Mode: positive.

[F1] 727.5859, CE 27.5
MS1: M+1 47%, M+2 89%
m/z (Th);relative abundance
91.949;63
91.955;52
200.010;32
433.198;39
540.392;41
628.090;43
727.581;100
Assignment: Ion formula probably C44H80NaO6+. Another ion of the same compound would help confirm this. Much of the strong signal is not assigned to this ion. Elutes at 17.3 min.

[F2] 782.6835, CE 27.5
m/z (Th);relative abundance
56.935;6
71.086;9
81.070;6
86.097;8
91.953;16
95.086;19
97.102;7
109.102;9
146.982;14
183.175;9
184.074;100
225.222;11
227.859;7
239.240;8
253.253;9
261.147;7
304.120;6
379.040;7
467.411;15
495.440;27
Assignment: Fragments with one fitting formula: 109.102 C8H13+, 97.102 C7H13+, 95.086 C7H11+, 86.097 C5H12N+, 81.070 C6H9+, 71.086 C5H11+. Elutes at 17.6 min.

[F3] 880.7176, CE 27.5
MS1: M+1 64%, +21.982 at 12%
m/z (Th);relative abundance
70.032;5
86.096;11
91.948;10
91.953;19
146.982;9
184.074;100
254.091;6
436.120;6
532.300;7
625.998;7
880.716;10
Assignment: Likely the lipid PC O-44:4 (C52H98NO7P, [M+H]+). Elutes at 17.5 min.
Annotated peaks: 86.096 C5H12N+ | 184.074 C5H15NO4P+ | 880.716 precursor

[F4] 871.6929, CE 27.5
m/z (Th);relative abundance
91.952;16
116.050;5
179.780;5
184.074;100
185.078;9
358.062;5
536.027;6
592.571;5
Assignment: Likely the lipid PC 42:2 (C50H96NO8P, [M+H]+). What was isolated is the M+1 isotope of that ion. Elutes at 17.7 min.

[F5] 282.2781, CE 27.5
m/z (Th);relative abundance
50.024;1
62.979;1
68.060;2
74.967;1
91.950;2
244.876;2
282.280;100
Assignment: Ion formula probably C18H36NO+. Elutes at 17.6 min.

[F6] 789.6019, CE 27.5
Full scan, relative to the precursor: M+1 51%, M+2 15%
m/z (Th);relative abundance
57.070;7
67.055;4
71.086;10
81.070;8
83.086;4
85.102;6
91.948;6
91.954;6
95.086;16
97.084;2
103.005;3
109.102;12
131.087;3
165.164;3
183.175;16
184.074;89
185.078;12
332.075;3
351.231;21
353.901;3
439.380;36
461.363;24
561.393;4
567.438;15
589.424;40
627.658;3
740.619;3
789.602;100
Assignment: Fragments with one fitting formula: 109.102 C8H13+, 95.086 C7H11+, 85.102 C6H13+, 81.070 C6H9+, 71.086 C5H11+, 57.070 C4H9+. Elutes at 17.2 min.

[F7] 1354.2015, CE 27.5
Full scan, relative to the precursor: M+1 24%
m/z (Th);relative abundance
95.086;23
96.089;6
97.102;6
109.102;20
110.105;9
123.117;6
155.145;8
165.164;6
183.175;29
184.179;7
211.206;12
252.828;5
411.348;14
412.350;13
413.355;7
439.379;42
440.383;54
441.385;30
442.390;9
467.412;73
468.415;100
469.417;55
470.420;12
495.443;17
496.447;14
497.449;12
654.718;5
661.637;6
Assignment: Fragments with one fitting formula: 165.164 C12H21+, 155.145 C10H19O+, 123.117 C9H15+, 109.102 C8H13+, 97.102 C7H13+, 95.086 C7H11+. Elutes at 17.7 min.

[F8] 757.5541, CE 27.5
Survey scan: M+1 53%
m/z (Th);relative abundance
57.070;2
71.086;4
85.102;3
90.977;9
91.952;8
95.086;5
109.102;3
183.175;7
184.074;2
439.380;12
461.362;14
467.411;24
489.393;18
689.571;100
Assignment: Candidate ion formulas, none certain: C44H78NaO8+, score 0.10. Fragments with one fitting formula: 95.086 C7H11+. Elutes at 17.6 min.

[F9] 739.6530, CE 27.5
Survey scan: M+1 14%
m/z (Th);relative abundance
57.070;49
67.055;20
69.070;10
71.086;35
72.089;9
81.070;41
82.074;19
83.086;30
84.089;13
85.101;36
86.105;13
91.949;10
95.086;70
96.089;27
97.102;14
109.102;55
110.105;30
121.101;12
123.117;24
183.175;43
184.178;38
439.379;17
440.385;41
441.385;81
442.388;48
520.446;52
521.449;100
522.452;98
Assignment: Fragments with one fitting formula: 123.117 C9H15+, 121.101 C9H13+, 109.102 C8H13+, 97.102 C7H13+, 95.086 C7H11+, 85.101 C6H13+, 83.086 C6H11+, 81.070 C6H9+, 71.086 C5H11+, 69.070 C5H9+, 67.055 C5H7+, 57.070 C4H9+. Elutes at 17.8 min.

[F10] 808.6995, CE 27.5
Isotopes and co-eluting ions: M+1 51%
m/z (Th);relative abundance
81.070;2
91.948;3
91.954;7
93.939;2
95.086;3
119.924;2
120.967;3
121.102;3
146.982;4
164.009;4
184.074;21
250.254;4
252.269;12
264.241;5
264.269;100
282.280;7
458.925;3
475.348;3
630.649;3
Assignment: Likely formula C49H95NO8 ([M+H-H2O]+, ion C49H94NO7+). Elutes at 17.5 min.
Annotated peaks: 252.269 C17H34N+ | 264.269 C18H34N+ | 282.280 C18H36NO+

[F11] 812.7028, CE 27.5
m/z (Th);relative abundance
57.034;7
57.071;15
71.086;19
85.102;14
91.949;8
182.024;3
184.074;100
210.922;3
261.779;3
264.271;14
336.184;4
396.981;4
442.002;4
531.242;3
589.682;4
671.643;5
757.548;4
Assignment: Fragments with one fitting formula: 85.102 C6H13+, 71.086 C5H11+, 57.071 C4H9+, 57.034 C3H5O+. The spectrum may be mixed. Elutes at 17.1 min.

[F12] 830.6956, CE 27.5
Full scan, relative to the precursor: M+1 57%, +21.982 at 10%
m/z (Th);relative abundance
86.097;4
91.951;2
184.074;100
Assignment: Likely the lipid PC O-40:1 (C48H96NO7P, [M+H]+). Elutes at 17.8 min.
Annotated peaks: 184.074 C5H15NO4P+

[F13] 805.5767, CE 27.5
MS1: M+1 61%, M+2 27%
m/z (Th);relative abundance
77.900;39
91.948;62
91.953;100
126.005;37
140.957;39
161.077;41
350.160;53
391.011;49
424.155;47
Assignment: Ion formula C49H82KO6+; adduct and structure open. Another ion of the same compound would help confirm this. Much of the strong signal is not assigned to this ion. Elutes at 17.2 min.

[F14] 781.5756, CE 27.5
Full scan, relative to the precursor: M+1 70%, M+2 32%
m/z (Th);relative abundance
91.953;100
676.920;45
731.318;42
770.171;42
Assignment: Ion formula C47H82KO6+; adduct and structure open. Another ion of the same compound would help confirm this. Much of the strong signal is not assigned to this ion. Elutes at 17.5 min.

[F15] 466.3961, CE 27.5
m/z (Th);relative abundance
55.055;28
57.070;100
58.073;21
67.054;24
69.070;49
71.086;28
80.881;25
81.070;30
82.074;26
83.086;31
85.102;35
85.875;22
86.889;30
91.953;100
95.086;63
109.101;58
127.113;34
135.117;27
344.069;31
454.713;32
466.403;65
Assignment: Fragments with one fitting formula: 135.117 C10H15+, 95.086 C7H11+, 85.102 C6H13+, 83.086 C6H11+, 81.070 C6H9+, 71.086 C5H11+, 69.070 C5H9+, 67.054 C5H7+, 57.070 C4H9+, 55.055 C4H7+. Elutes at 17.8 min.

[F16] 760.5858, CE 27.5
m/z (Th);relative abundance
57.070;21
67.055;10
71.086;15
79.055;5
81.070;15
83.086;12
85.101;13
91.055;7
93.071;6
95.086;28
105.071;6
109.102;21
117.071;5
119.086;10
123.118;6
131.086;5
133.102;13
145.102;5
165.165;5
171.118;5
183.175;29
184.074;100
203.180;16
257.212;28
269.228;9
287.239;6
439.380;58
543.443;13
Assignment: Ion formula probably C42H83NO8P+. Class: Glycerophospholipids. The spectrum may be mixed. Elutes at 17.4 min.
Annotated peaks: 57.070 C4H9+ | 67.055 C5H7+ | 71.086 C5H11+ | 79.055 C6H7+ | 81.070 C6H9+ | 83.086 C6H11+ | 85.101 C6H13+ | 91.055 C7H7+ | 93.071 C7H9+ | 95.086 C7H11+ | 105.071 C8H9+ | 109.102 C8H13+ | 117.071 C9H9+ | 119.086 C9H11+ | 123.118 C9H15+ | 131.086 C10H11+ | 133.102 C10H13+ | 145.102 C11H13+ | 165.165 C12H21+ | 171.118 C13H15+ | 183.175 C12H23O+ | 184.074 C5H15NO4P+ | 203.180 C15H23+ | 257.212 C15H29O3+ | 269.228 C20H29+ | 287.239 C20H31O+ | 439.380 C27H51O4+

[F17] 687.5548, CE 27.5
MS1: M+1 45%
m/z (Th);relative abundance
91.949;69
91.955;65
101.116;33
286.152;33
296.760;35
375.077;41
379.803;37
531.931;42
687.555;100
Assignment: Reads as inorganic or metal-containing ion. Elutes at 17.3 min.

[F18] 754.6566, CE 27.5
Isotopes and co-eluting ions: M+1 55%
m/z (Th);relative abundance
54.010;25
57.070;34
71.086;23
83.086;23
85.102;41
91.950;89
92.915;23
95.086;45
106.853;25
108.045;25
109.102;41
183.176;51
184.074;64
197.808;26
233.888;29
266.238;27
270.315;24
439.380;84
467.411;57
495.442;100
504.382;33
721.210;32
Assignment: Fragments with one fitting formula: 109.102 C8H13+, 95.086 C7H11+, 85.102 C6H13+, 83.086 C6H11+, 71.086 C5H11+, 57.070 C4H9+. Elutes at 17.3 min.

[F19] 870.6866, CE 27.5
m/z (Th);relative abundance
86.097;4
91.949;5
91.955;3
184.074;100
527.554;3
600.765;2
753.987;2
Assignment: Likely the lipid PC 42:2 (C50H96NO8P, [M+H]+). A better scan would help confirm this. Elutes at 17.6 min.
Annotated peaks: 86.097 C5H12N+ | 184.074 C5H15NO4P+

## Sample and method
Source: Mus musculus
Acquired on: Thermo Q Exactive Orbitrap
Sample: treatment: vehicle; medium: linoleic acid-enriched diet; material: blood plasma; sample source: Plasma; chromatography: Reversed phase; Thermo Acclaim C30 (150 x 2.1mm,3um); diet: LA
Data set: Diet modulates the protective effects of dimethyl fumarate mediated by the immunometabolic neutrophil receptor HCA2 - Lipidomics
